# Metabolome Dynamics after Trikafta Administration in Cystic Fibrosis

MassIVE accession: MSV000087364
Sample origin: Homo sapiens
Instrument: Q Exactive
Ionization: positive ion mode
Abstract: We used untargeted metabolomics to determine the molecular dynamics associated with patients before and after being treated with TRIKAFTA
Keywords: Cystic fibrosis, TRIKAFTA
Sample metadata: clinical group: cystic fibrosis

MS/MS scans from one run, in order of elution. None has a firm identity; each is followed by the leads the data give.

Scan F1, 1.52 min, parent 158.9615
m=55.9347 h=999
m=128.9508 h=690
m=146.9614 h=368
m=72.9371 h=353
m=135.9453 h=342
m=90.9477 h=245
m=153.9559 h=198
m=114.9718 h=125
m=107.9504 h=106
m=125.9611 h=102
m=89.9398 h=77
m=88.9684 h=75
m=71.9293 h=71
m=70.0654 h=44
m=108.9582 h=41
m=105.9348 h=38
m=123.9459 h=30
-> Reads as inorganic or metal-containing ion.

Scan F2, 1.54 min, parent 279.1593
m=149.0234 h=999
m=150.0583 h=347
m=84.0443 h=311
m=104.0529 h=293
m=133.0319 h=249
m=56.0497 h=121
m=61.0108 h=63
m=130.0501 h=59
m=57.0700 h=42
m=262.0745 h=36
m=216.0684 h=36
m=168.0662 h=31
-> [M+H]+ of C16H22O4; probably Dibutyl phthalate, CCCCOC(=O)c1ccccc1C(=O)OCCCC or a near isomer. Much of the strong signal is not assigned to this ion.

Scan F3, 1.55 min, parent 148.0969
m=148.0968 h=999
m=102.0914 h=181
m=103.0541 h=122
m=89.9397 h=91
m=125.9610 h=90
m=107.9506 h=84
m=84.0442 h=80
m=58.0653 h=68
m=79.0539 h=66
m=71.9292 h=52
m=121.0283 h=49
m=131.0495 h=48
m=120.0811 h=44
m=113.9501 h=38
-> Ion formula probably C6H14NO3+.

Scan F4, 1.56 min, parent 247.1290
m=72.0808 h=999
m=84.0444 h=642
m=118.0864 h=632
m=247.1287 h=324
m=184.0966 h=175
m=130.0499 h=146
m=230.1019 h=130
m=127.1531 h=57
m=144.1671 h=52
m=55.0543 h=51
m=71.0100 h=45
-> [M+H]+ of C10H18N2O5, probably gamma-glutamylvaline, CC(C)C(NC(=O)CCC(N)C(=O)O)C(=O)O. Class: Carboxylic acids and derivatives.
Peak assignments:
- 55.0543 = C4H7+
- 72.0808 = C4H10N+ valine immonium
- 84.0444 = C4H6NO+
- 118.0864 = C5H12NO2+
- 130.0499 = C5H8NO3+
- 184.0966 = C9H14NO3+
- 230.1019 = C10H16NO5+
- 247.1287 = C10H19N2O5+ (precursor)
Candidates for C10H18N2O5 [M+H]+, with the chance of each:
- gamma-glutamylvaline, CC(C)C(NC(=O)CCC(N)C(=O)O)C(=O)O: 71%
- 2-amino-5-[[(1S)-1-carboxybutyl]amino]-5-oxopentanoic acid, CCCC(NC(=O)CCC(N)C(=O)O)C(=O)O: 4%
- none of these: 25%

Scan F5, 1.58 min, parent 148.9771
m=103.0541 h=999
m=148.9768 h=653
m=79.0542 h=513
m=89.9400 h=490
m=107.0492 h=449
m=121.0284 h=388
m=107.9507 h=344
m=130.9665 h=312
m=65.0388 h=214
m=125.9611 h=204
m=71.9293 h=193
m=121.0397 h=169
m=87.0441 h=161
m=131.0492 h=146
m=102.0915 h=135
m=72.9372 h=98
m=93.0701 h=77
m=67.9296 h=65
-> Reads as iron adduct ion (FeC2H7NO3+).

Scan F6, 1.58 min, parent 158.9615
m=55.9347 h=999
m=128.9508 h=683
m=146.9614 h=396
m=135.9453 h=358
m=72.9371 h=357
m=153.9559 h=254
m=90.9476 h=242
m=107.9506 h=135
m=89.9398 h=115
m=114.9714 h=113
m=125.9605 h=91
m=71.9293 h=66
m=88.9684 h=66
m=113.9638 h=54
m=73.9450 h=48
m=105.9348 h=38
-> Reads as inorganic or metal-containing ion.

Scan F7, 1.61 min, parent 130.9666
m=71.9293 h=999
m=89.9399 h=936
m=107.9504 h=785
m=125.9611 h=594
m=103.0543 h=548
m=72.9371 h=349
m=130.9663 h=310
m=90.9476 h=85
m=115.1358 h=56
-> Reads as inorganic or metal-containing ion.

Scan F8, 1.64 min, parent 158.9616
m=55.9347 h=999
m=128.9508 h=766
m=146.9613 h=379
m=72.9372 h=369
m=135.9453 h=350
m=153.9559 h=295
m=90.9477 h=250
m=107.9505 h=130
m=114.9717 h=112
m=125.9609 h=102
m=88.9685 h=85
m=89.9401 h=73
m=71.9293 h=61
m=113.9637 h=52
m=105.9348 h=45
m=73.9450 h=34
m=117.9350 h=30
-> Reads as inorganic or metal-containing ion.

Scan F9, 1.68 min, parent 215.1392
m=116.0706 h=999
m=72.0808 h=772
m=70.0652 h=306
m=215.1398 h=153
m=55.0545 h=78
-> [M+H]+ of C10H18N2O3; probably Valylproline, CC(C)C(N)C(=O)N1CCCC1C(=O)O or a near isomer. Class: Carboxylic acids and derivatives.
Peak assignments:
- 55.0545 = C4H7+
- 70.0652 = C4H8N+
- 72.0808 = C4H10N+
- 116.0706 = C5H10NO2+
- 215.1398 = C10H19N2O3+ (precursor)
Candidates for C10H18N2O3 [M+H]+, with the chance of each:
- Valylproline, CC(C)C(N)C(=O)N1CCCC1C(=O)O: 77%
- none of these: 23%

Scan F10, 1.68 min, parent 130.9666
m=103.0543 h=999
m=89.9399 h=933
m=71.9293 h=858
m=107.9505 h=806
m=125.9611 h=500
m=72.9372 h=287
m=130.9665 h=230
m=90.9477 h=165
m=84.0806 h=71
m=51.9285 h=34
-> Reads as inorganic or metal-containing ion.

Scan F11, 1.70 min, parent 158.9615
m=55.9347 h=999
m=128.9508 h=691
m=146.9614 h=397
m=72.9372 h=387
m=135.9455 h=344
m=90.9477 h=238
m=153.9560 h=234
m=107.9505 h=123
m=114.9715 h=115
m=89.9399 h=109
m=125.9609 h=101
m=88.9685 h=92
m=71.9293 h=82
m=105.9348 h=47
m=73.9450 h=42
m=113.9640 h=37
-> Reads as inorganic or metal-containing ion.

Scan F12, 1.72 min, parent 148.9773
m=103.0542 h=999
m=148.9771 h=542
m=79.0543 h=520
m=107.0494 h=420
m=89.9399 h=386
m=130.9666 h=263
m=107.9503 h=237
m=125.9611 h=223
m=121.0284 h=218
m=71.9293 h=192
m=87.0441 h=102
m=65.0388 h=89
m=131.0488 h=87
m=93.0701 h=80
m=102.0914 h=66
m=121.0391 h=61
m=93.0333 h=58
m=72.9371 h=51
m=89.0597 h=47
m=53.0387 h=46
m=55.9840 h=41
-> Reads as iron adduct ion (FeC2H7NO3+).

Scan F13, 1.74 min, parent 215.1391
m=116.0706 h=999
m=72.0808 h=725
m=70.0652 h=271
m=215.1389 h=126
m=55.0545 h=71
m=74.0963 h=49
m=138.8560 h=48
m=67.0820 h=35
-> [M+H]+ of C10H18N2O3; probably Valylproline, CC(C)C(N)C(=O)N1CCCC1C(=O)O or a near isomer.
Peak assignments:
- 55.0545 = C4H7+
- 70.0652 = C4H8N+
- 72.0808 = C4H10N+
- 74.0963 = C4H12N+
- 116.0706 = C5H10NO2+
- 215.1389 = C10H19N2O3+ (precursor)
Candidates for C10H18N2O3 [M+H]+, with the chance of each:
- Valylproline, CC(C)C(N)C(=O)N1CCCC1C(=O)O: 76%
- none of these: 24%

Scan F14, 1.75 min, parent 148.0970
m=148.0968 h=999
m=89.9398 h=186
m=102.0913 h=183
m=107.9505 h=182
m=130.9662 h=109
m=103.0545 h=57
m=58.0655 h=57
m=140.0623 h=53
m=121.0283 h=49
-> Ion formula probably C6H14NO3+.

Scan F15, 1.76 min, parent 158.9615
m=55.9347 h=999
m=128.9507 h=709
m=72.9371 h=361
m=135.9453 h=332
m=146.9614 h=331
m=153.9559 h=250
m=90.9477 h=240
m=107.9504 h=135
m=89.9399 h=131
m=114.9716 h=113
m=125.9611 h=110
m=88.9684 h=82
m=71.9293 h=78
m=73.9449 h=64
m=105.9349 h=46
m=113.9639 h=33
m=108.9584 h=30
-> Reads as inorganic or metal-containing ion.

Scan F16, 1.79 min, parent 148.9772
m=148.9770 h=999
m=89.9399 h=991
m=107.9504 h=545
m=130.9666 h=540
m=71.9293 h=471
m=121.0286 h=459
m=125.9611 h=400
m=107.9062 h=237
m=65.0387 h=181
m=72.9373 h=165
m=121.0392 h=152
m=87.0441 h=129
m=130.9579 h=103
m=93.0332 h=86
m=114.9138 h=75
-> Reads as inorganic or metal-containing ion.

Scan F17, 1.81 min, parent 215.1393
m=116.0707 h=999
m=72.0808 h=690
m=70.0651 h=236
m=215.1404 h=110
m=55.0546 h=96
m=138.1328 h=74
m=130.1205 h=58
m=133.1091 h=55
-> [M+H]+ of C10H18N2O3; probably Valylproline, CC(C)C(N)C(=O)N1CCCC1C(=O)O or a near isomer. Class: Carboxylic acids and derivatives.
Peak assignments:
- 55.0546 = C4H7+
- 70.0651 = C4H8N+
- 72.0808 = C4H10N+
- 116.0707 = C5H10NO2+
- 215.1404 = C10H19N2O3+ (precursor)
Candidates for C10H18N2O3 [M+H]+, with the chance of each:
- Valylproline, CC(C)C(N)C(=O)N1CCCC1C(=O)O: 76%
- none of these: 24%

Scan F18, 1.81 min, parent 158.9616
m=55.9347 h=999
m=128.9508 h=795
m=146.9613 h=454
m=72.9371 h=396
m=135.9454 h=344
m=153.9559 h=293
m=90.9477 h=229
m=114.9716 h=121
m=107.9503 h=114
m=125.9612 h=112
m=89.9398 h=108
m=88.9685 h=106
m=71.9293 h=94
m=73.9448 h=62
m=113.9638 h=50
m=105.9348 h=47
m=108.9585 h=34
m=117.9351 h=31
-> Reads as inorganic or metal-containing ion.

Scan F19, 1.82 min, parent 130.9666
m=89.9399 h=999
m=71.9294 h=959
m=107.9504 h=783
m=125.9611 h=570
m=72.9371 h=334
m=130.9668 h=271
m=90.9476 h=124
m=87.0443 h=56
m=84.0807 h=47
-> Reads as inorganic or metal-containing ion.
